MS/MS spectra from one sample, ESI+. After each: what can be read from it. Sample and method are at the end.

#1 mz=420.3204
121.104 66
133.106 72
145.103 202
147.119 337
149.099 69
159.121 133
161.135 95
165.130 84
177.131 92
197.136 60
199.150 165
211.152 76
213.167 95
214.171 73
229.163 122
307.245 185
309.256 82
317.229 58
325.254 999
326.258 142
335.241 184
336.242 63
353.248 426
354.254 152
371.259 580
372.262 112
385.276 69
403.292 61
Low-mass fragments fit 145.103 C11H13+. Candidate ion formulas, none certain: C24H42N3O3+ 0.30. Retention 414 s.

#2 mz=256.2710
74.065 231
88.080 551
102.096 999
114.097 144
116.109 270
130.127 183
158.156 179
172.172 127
No annotation. Retention 476 s.

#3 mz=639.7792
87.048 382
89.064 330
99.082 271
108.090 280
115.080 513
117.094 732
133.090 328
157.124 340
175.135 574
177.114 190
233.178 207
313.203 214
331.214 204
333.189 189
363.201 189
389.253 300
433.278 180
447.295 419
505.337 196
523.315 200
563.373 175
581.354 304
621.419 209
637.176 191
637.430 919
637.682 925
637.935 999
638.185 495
Low-mass fragments fit 157.124 C9H17O2+, 99.082 C6H11O+. Retention 566 s.

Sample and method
Species: Mus musculus
Acquired on: impact
Preparation in this study: Frozen fecal pellets extracted with 50% methanol; reverse-phase C18 LC-MS on a Bruker maXis Impact QTOF, ESI positive mode.
Treatment: uninfected control
Method: LC-MS C18 positive ESI, maXis Impact
Material: feces
Time: day 0 post-infection
Health: healthy
Latitude and longitude as deposited: 32.84 N, 117.26 W
Extract: 50% methanol
Infection phase: pre
Accession: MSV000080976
